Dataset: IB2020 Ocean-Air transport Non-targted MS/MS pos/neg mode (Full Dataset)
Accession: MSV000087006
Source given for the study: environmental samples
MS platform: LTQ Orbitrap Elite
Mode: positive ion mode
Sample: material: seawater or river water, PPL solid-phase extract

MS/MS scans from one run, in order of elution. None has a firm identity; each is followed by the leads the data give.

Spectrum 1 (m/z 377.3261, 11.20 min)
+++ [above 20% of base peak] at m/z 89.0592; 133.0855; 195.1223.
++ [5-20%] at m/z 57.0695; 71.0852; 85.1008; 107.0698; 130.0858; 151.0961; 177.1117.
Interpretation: [M+H]+ of C21H44O5; a weak lead is 2-[2-[2-(2-tridecoxyethoxy)ethoxy]ethoxy]ethanol, CCCCCCCCCCCCCOCCOCCOCCOCCO or something close to it. Estimated probability 0.58.
Ranked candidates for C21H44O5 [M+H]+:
- 2-[2-[2-(2-tridecoxyethoxy)ethoxy]ethoxy]ethanol, CCCCCCCCCCCCCOCCOCCOCCOCCO: 0.58
- other: 0.42
Annotated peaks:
- 195.1223 = C8H19O5+
- 151.0961 = C6H15O4+
- 107.0698 = C4H11O3+
- 85.1008 = C6H13+
- 71.0852 = C5H11+
- 57.0695 = C4H9+

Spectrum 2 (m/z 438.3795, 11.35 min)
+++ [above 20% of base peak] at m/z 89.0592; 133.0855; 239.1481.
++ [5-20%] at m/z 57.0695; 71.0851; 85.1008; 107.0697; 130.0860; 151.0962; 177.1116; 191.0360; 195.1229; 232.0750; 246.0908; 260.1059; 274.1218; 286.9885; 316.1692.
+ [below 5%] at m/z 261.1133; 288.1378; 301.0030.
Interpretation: Best ion formula, uncertain: C23H52NO6+. This scan alone may not settle the call. Estimated probability 0.72.
Ranked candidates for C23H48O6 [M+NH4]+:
- 2-[2-[2-[2-(2-tridecoxyethoxy)ethoxy]ethoxy]ethoxy]ethanol, CCCCCCCCCCCCCOCCOCCOCCOCCOCCO: 0.24
- CCCCCCCCC(CCCC)OCCOCCOCCOCCOCCO: 0.04
- other: 0.72
Annotated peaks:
- 239.1481 = C10H23O6+
- 195.1229 = C8H19O5+
- 151.0962 = C6H15O4+
- 107.0697 = C4H11O3+
- 85.1008 = C6H13+
- 71.0851 = C5H11+
- 57.0695 = C4H9+

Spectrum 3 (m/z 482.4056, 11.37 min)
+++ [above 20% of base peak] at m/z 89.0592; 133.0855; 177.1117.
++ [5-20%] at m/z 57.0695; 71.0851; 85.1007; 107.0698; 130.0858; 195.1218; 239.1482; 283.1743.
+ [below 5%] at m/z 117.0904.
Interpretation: Likely formula C25H52O7 ([M+NH4]+, ion C25H56NO7+). Estimated probability 0.87.
Ranked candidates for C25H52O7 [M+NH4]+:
- CCCCCCCCCCCCCOCCOCCOCCOCCOCCOCCO: 0.27
- CCCCCCCCCCCC(C)OCCOCCOCCOCCOCCOCCO (in silico): 0.08
- other: 0.65
Annotated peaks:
- 283.1743 = C12H27O7+
- 239.1482 = C10H23O6+
- 195.1218 = C8H19O5+
- 117.0904 = C6H13O2+
- 107.0698 = C4H11O3+
- 85.1007 = C6H13+
- 71.0851 = C5H11+
- 57.0695 = C4H9+

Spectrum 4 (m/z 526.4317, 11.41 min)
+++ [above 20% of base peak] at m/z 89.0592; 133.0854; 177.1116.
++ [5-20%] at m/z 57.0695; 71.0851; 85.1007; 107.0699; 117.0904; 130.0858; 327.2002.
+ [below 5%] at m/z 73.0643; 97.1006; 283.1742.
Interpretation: [M+NH4]+ of C27H56O8; a weak lead is CCCCCCCCCCCCCOCCOCCOCCOCCOCCOCCOCCO or something close to it. Likely class: Organooxygen compounds. Estimated probability 0.68.
Ranked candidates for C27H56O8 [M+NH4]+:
- CCCCCCCCCCCCCOCCOCCOCCOCCOCCOCCOCCO: 0.68
- CC(C)CCCCCCCCCCOCCOCCOCCOCCOCCOCCOCCO: 0.04
- other: 0.28
Annotated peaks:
- 327.2002 = C14H31O8+
- 283.1742 = C12H27O7+
- 117.0904 = C6H13O2+
- 107.0699 = C4H11O3+
- 97.1006 = C7H13+
- 85.1007 = C6H13+
- 73.0643 = C4H9O+
- 71.0851 = C5H11+
- 57.0695 = C4H9+

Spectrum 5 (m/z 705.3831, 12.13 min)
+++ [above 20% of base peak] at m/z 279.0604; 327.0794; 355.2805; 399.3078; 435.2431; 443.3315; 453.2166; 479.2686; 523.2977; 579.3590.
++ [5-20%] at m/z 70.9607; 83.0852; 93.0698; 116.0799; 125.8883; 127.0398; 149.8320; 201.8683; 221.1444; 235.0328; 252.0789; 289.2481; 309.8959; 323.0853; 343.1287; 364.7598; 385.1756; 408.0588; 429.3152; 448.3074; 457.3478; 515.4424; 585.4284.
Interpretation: Small ions: 93.0698 C7H9+, 83.0852 C6H11+.

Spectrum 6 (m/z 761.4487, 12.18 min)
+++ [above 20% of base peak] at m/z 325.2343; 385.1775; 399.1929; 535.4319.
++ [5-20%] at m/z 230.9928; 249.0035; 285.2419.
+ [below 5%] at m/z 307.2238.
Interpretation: Tentatively the lipid SQDG 28:0 (C37H70O12S, [M+Na]+). Estimated probability 0.58.
Annotated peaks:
- 535.4319 = C31H60NaO5+
- 325.2343 = C17H34NaO4+
- 307.2238 = C17H32NaO3+
- 285.2419 = C17H33O3+
- 249.0035 = C6H10NaO7S+
- 230.9928 = C6H8NaO6S+

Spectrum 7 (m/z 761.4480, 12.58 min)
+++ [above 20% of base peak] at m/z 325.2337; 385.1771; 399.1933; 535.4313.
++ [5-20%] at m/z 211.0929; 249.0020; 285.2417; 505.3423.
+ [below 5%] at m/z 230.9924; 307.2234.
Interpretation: Tentatively the lipid SQDG 28:0 (C37H70O12S, [M+Na]+). Estimated probability 0.57.
Annotated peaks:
- 535.4313 = C31H60NaO5+
- 325.2337 = C17H34NaO4+
- 307.2234 = C17H32NaO3+
- 285.2417 = C17H33O3+
- 211.0929 = C9H16NaO4+

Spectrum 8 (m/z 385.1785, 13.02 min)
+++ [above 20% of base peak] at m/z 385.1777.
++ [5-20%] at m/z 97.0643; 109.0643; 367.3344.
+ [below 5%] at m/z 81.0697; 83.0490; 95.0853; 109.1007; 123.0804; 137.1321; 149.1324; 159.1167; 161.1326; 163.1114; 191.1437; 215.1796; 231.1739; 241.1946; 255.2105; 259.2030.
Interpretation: Small ions: 159.1167 C12H15+, 149.1324 C11H17+, 123.0804 C8H11O+, 109.1007 C8H13+, 109.0643 C7H9O+, 97.0643 C6H9O+, 95.0853 C7H11+, 83.0490 C5H7O+, 81.0697 C6H9+.

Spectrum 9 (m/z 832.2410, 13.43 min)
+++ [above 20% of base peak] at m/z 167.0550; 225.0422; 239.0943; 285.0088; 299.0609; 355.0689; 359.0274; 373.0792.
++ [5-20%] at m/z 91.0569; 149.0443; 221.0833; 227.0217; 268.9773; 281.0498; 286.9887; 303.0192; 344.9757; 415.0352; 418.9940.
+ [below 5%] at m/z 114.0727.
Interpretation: Reads as siloxane background ion. Estimated probability 0.95.

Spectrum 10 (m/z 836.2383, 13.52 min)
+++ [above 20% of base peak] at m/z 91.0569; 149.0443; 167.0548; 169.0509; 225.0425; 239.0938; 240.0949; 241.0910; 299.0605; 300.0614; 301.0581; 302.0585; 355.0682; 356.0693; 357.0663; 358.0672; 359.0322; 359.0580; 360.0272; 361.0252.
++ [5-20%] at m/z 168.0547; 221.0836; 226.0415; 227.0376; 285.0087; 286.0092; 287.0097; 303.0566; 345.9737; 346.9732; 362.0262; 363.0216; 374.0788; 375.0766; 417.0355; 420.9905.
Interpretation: Small ions: 168.0547 C10H6N3+, 149.0443 C5H9O5+.

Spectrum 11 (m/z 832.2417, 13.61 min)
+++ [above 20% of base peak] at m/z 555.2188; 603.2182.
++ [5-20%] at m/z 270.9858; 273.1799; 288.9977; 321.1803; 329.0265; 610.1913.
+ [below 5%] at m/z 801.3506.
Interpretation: Reads as siloxane background ion. This scan alone may not settle the call. Estimated probability 0.93.

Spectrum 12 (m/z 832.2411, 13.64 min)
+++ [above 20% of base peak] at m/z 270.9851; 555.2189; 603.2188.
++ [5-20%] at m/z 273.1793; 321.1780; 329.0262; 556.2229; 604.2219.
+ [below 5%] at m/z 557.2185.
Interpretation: Reads as siloxane background ion. This scan alone may not settle the call. Estimated probability 0.93.

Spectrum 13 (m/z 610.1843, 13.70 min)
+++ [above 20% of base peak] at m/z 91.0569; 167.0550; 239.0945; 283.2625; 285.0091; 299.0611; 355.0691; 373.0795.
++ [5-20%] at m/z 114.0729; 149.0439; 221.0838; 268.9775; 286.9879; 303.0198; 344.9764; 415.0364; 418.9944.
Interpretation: Reads as siloxane background ion. Estimated probability 0.95.

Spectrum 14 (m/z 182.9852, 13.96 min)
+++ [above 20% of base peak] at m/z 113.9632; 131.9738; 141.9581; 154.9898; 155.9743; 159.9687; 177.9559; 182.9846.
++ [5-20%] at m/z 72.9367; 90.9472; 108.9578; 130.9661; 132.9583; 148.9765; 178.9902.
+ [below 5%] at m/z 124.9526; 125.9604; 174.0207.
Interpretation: Reads as inorganic or metal-containing ion. Estimated probability 0.80.

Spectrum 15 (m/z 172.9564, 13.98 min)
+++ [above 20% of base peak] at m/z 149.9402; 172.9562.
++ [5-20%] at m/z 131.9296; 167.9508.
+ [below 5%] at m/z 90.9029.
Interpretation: Reads as inorganic or metal-containing ion. Estimated probability 0.80.

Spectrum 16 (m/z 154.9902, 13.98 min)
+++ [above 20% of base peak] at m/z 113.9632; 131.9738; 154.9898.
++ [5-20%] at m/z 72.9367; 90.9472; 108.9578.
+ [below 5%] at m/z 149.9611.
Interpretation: Reads as inorganic or metal-containing ion. Estimated probability 0.80.
